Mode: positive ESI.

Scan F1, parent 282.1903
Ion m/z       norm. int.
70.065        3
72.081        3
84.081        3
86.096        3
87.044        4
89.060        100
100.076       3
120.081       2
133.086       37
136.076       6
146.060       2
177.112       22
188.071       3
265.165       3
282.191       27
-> Likely 18-Crown-6, C1COCCOCCOCCOCCOCCO1 (C12H24O6, [M+NH4]+). Class: Organooxygen compounds. Confidence 0.78. Elutes at 2.1 min.
Ranked candidates for C12H24O6 [M+NH4]+: 18-Crown-6, C1COCCOCCOCCOCCOCCO1 (0.78); something else (0.22)
Fragment ions: 87.044 = C4H7O2+; 89.060 = C4H9O2+; 133.086 = C6H13O3+; 177.112 = C8H17O4+; 282.191 = C12H28NO6+ precursor

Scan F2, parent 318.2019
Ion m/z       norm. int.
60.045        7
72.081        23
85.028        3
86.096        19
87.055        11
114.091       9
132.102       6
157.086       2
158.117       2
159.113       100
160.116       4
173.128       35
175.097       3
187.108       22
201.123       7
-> Tentatively Ser-Val-Leu, CC(C)CC(NC(=O)C(NC(=O)C(N)CO)C(C)C)C(=O)O or a related isomer (C14H27N3O5, [M+H]+). Class: Carboxylic acids and derivatives. Confidence 0.52. Elutes at 2.1 min.
Ranked candidates for C14H27N3O5 [M+H]+: Ser-Val-Ile, CCC(C)C(NC(=O)C(NC(=O)C(N)CO)C(C)C)C(=O)O (0.20); Ser-Val-Leu, CC(C)CC(NC(=O)C(NC(=O)C(N)CO)C(C)C)C(=O)O (0.15); Ser-Leu-Val, CC(C)CC(NC(=O)C(N)CO)C(=O)NC(C(=O)O)C(C)C (0.07); something else (0.58)
Fragment ions: 60.045 = C2H6NO+; 72.081 = C4H10N+; 86.096 = C5H12N+; 87.055 = C3H7N2O+; 114.091 = C6H12NO+; 132.102 = C6H14NO2+; 159.113 = C7H15N2O2+; 173.128 = C8H17N2O2+; 187.108 = C8H15N2O3+; 201.123 = C9H17N2O3+

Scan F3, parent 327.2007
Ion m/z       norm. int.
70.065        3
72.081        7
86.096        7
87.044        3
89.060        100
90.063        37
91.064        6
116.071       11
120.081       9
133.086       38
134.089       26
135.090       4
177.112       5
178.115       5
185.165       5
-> C14H30O8, seen as [M+H]+; assigned to heptaethylene glycol, OCCOCCOCCOCCOCCOCCOCCO. Class: Organooxygen compounds. A better scan would help confirm this. Confidence 0.92. Elutes at 2.2 min.
Ranked candidates for C14H30O8 [M+H]+: heptaethylene glycol, OCCOCCOCCOCCOCCOCCOCCO (0.92); something else (0.08)
Fragment ions: 89.060 = C4H9O2+ from *CCOCCO; 133.086 = C6H13O3+ from *CCOCCOCCO; 177.112 = C8H17O4+ from *CCOCCOCCOCCO

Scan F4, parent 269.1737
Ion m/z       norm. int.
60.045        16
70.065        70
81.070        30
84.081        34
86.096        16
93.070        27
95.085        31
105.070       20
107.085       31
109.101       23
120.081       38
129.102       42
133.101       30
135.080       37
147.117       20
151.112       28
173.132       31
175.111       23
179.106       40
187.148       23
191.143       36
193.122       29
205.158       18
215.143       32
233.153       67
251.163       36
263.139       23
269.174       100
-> Neutral losses: H2O to 251.163, 2 H2O to 233.153, 3 H2O to 215.143, CH2O2 + H2O to 205.158. Small ions: 147.117 C11H15+, 133.101 C10H13+, 120.081 C8H10N+, 109.101 C8H13+, 107.085 C8H11+, 105.070 C8H9+, 95.085 C7H11+, 93.070 C7H9+, 86.096 C5H12N+, 84.081 C5H10N+, 81.070 C6H9+, 70.065 C4H8N+, 60.045 C2H6NO+. Commonly read as 120.081 (phenylalanine immonium), 86.096 (leucine or isoleucine immonium), 84.081 (lysine or pipecolate immonium), though other structures fit. No confident formula. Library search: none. Elutes at 2.2 min.

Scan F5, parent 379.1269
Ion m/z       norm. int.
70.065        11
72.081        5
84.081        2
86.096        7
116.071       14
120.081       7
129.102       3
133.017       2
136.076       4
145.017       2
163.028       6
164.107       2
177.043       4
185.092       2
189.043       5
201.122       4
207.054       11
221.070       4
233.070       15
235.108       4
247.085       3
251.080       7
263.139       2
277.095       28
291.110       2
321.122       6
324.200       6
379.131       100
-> Reads as metal adduct ion. Confidence 0.53. Elutes at 2.2 min.

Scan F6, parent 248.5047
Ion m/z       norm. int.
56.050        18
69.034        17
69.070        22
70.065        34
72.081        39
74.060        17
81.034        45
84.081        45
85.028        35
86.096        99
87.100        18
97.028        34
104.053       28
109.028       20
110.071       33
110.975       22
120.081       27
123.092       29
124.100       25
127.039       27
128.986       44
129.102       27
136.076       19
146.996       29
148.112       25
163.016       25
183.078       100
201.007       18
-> No confident formula. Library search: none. Elutes at 2.2 min.

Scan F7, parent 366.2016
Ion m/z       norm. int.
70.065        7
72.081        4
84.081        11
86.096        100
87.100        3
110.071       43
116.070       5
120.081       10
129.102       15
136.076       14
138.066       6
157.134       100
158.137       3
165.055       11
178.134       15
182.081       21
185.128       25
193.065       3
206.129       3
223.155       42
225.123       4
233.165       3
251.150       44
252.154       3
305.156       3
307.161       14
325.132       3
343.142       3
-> Tentatively Ala-Ile-Tyr, CCC(C)C(NC(=O)C(C)N)C(=O)NC(Cc1ccc(O)cc1)C(=O)O or a related isomer (C18H27N3O5, [M+H]+). Class: Polypeptides. Confidence 0.52. Elutes at 2.2 min.
Ranked candidates for C18H27N3O5 [M+H]+: Ile-Ala-Tyr, CCC(C)C(N)C(=O)NC(C)C(=O)NC(Cc1ccc(O)cc1)C(=O)O (0.17); Ala-Ile-Tyr, CCC(C)C(NC(=O)C(C)N)C(=O)NC(Cc1ccc(O)cc1)C(=O)O (0.10); Leu-Ala-Tyr, CC(C)CC(N)C(=O)NC(C)C(=O)NC(Cc1ccc(O)cc1)C(=O)O (0.06); something else (0.67)
Fragment ions: 70.065 = C4H8N+; 72.081 = C4H10N+; 84.081 = C5H10N+; 86.096 = C5H12N+; 110.071 = C5H8N3+; 116.070 = C5H10NO2+; 120.081 = C8H10N+; 129.102 = C6H13N2O+; 136.076 = C8H10NO+; 138.066 = C6H8N3O+; 157.134 = C8H17N2O+; 165.055 = C9H9O3+; 178.134 = C10H16N3+; 182.081 = C9H12NO3+; 185.128 = C9H17N2O2+; 223.155 = C13H21NO2+•; 225.123 = C11H17N2O3+

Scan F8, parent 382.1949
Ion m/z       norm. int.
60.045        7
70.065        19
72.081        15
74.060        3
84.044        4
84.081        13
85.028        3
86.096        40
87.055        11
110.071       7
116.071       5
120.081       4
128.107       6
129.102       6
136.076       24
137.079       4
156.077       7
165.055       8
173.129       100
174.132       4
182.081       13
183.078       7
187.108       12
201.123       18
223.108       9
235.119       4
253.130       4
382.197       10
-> Ion C18H28N3O6+, likely [M+H]+ of C18H27N3O6; structure open. Class: Polypeptides. Confidence 0.98. Elutes at 2.2 min.
Ranked candidates for C18H27N3O6 [M+H]+: Ser-Leu-Tyr, CC(C)CC(NC(=O)C(N)CO)C(=O)NC(Cc1ccc(O)cc1)C(=O)O (0.30); Ser-Ile-Tyr, CCC(C)C(NC(=O)C(N)CO)C(=O)NC(Cc1ccc(O)cc1)C(=O)O (0.12); something else (0.58)
Fragment ions: 60.045 = C2H6NO+; 70.065 = C4H8N+; 72.081 = C4H10N+; 84.044 = C4H6NO+; 84.081 = C5H10N+; 86.096 = C5H12N+; 87.055 = C3H7N2O+; 110.071 = C5H8N3+; 116.071 = C5H10NO2+; 120.081 = C8H10N+; 128.107 = C7H14NO+; 129.102 = C6H13N2O+; 136.076 = C8H10NO+; 156.077 = C6H10N3O2+; 165.055 = C9H9O3+; 173.129 = C8H17N2O2+; 182.081 = C9H12NO3+; 187.108 = C8H15N2O3+; 201.123 = C9H17N2O3+; 223.108 = C11H15N2O3+; 235.119 = C10H19O6+; 382.197 = C18H28N3O6+ precursor

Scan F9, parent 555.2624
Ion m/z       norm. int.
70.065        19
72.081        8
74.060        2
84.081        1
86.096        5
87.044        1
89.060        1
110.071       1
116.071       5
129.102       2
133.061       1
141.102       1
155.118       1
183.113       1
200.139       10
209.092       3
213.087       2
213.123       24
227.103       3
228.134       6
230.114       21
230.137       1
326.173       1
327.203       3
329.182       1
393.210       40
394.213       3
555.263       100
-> Neutral losses: C6H10O5 to 393.210. Small ions: 116.071 C5H10NO2+, 86.096 C5H12N+, 74.060 C3H8NO+, 72.081 C4H10N+, 70.065 C4H8N+. Commonly read as 70.065 (proline immonium), though other structures fit. No confident formula. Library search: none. Elutes at 2.2 min.

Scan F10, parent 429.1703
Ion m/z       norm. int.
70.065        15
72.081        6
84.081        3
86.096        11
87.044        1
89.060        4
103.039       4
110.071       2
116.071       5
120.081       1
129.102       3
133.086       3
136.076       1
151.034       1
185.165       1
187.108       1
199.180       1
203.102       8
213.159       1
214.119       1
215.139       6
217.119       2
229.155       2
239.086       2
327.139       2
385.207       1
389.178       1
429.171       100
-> Small ions: 120.081 C8H10N+, 116.071 C5H10NO2+, 103.039 C4H7O3+, 89.060 C4H9O2+, 87.044 C4H7O2+, 86.096 C5H12N+, 84.081 C5H10N+, 72.081 C4H10N+, 70.065 C4H8N+. Commonly read as 89.060 (polyethylene glycol unit), 86.096 (leucine or isoleucine immonium), 84.081 (lysine or pipecolate immonium), though other structures fit. Candidate ion formulas, none certain: C15H29N2O12+ (score 0.39, explains 97%). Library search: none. Elutes at 2.2 min.

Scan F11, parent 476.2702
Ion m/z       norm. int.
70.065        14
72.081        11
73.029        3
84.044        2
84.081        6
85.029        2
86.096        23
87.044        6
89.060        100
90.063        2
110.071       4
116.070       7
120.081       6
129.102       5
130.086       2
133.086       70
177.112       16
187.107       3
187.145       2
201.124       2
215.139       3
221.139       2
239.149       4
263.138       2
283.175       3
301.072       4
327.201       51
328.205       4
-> Best ion formula, uncertain: C19H42NO12+. Confidence 0.81. Elutes at 2.2 min.
Fragment ions: 87.044 = C4H7O2+; 89.060 = C4H9O2+; 133.086 = C6H13O3+; 177.112 = C8H17O4+; 327.201 = C14H31O8+

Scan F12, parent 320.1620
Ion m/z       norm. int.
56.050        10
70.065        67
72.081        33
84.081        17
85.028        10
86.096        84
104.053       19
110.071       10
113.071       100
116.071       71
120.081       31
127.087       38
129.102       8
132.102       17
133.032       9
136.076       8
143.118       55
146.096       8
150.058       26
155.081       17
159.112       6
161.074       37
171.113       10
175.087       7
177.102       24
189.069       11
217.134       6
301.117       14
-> Best ion formula, uncertain: C13H26N3O4S+. Confidence 0.76. Elutes at 2.2 min.
Ranked candidates for C13H25N3O4S [M+H]+: Gly-Met-Ile, CCC(C)C(NC(=O)C(CCSC)NC(=O)CN)C(=O)O (0.12); something else (0.88)
Fragment ions: 56.050 = C3H6N+; 70.065 = C4H8N+; 72.081 = C4H10N+; 84.081 = C5H10N+; 85.028 = C4H5O2+; 86.096 = C5H12N+; 104.053 = C4H10NS+; 110.071 = C5H8N3+; 113.071 = C5H9N2O+; 116.071 = C5H10NO2+; 120.081 = C8H10N+; 127.087 = C6H11N2O+; 129.102 = C6H13N2O+; 132.102 = C6H14NO2+; 133.032 = C5H9O2S+; 136.076 = C8H10NO+; 143.118 = C7H15N2O+; 146.096 = C10H12N+; 150.058 = C5H12NO2S+; 155.081 = C7H11N2O2+; 159.112 = C7H15N2O2+; 161.074 = C6H13N2OS+; 171.113 = C8H15N2O2+; 175.087 = C10H11N2O+; 177.102 = C10H13N2O+; 189.069 = C7H13N2O2S+; 217.134 = C13H17N2O+

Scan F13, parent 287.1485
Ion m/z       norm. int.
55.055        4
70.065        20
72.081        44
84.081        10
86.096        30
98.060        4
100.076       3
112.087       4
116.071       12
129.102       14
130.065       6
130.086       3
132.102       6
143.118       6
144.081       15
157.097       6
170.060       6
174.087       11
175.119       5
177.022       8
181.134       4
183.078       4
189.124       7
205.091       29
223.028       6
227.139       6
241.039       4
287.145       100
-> Small ions: 157.097 C7H13N2O2+, 144.081 C10H10N+, 130.065 C9H8N+, 116.071 C5H10NO2+, 86.096 C5H12N+, 84.081 C5H10N+, 72.081 C4H10N+, 70.065 C4H8N+, 55.055 C4H7+. Commonly read as 86.096 (leucine or isoleucine immonium), 84.081 (lysine or pipecolate immonium), 70.065 (proline immonium), though other structures fit. No confident formula. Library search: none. Elutes at 2.2 min.

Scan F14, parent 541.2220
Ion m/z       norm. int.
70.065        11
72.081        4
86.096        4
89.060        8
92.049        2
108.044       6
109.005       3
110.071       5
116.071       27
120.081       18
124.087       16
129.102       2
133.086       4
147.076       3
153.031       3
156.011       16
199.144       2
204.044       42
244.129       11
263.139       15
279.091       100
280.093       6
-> Small ions: 120.081 C8H10N+, 116.071 C5H10NO2+, 89.060 C4H9O2+, 70.065 C4H8N+. Commonly read as 120.081 (phenylalanine immonium), though other structures fit. No confident formula. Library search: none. Elutes at 2.3 min.

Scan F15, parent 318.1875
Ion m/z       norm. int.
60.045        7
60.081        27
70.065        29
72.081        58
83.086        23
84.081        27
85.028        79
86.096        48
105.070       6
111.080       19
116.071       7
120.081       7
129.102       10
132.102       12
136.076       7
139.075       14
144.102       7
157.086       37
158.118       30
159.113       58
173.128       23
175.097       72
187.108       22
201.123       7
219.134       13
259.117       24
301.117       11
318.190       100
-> Small ions: 120.081 C8H10N+, 116.071 C5H10NO2+, 105.070 C8H9+, 86.096 C5H12N+, 85.028 C4H5O2+, 84.081 C5H10N+, 83.086 C6H11+, 72.081 C4H10N+, 70.065 C4H8N+, 60.081 C3H10N+, 60.045 C2H6NO+. Commonly read as 86.096 (leucine or isoleucine immonium), 85.028 (the acylcarnitine marker), 84.081 (lysine or pipecolate immonium), though other structures fit. No confident formula. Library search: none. Elutes at 2.3 min.

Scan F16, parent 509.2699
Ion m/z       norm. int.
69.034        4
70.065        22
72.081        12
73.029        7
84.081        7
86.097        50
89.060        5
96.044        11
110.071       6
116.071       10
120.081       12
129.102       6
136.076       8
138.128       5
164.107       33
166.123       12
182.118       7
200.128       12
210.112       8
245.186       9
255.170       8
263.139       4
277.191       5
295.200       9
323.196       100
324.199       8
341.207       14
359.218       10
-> Small ions: 120.081 C8H10N+, 116.071 C5H10NO2+, 86.097 C5H12N+, 84.081 C5H10N+, 73.029 C3H5O2+, 72.081 C4H10N+, 70.065 C4H8N+. Commonly read as 86.097 (leucine or isoleucine immonium), 70.065 (proline immonium), though other structures fit. No confident formula. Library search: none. Elutes at 2.3 min.

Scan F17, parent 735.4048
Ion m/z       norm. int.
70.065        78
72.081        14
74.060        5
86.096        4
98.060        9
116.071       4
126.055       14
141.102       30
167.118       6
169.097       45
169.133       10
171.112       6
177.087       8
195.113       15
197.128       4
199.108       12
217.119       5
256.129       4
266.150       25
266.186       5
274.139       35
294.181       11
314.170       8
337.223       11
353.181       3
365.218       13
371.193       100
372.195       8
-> Best ion formula, uncertain: C34H55N8O10+. Class: Polypeptides. Confidence 0.78. Elutes at 2.3 min.
Fragment ions: 70.065 = C4H8N+; 72.081 = C4H10N+; 74.060 = C3H8NO+; 86.096 = C5H12N+; 98.060 = C5H8NO+; 126.055 = C6H8NO2+; 141.102 = C7H13N2O+; 167.118 = C9H15N2O+; 169.097 = C8H13N2O2+; 169.133 = C9H17N2O+; 171.112 = C8H15N2O2+; 177.087 = C6H13N2O4+; 195.113 = C10H15N2O2+; 199.108 = C9H15N2O3+; 266.150 = C13H20N3O3+; 266.186 = C14H24N3O2+; 274.139 = C11H20N3O5+; 294.181 = C15H24N3O3+

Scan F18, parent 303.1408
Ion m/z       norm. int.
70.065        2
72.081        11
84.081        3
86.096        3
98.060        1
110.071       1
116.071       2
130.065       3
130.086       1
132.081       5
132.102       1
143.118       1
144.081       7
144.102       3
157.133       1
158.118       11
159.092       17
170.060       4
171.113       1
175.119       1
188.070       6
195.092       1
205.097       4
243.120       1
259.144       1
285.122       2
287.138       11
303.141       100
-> Small ions: 159.092 C10H11N2+, 144.081 C10H10N+, 132.081 C9H10N+, 130.065 C9H8N+, 116.071 C5H10NO2+, 86.096 C5H12N+, 84.081 C5H10N+, 72.081 C4H10N+, 70.065 C4H8N+. Commonly read as 159.092 (tryptophan immonium), 130.065 (indole methylene), 86.096 (leucine or isoleucine immonium), though other structures fit. No confident formula. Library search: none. Elutes at 2.3 min.

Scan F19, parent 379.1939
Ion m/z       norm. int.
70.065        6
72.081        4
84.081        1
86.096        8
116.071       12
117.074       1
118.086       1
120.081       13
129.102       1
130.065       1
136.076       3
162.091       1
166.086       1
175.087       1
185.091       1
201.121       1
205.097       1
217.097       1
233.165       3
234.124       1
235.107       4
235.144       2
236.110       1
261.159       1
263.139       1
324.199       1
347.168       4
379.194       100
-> Neutral losses: CH4O to 347.168. Small ions: 130.065 C9H8N+, 120.081 C8H10N+, 118.086 C5H12NO2+, 116.071 C5H10NO2+, 86.096 C5H12N+, 84.081 C5H10N+, 72.081 C4H10N+, 70.065 C4H8N+. Commonly read as 120.081 (phenylalanine immonium), 86.096 (leucine or isoleucine immonium), 70.065 (proline immonium), though other structures fit. No confident formula. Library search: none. Elutes at 2.3 min.

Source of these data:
Organism or sample type: Homo sapiens
Instrument: Q Exactive
Study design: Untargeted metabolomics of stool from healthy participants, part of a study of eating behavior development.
Extract: ethanol-water (9:1)
Method: C18 RP-UHPLC, Q Exactive, positive mode
Material: stool
Clinical group: healthy
Data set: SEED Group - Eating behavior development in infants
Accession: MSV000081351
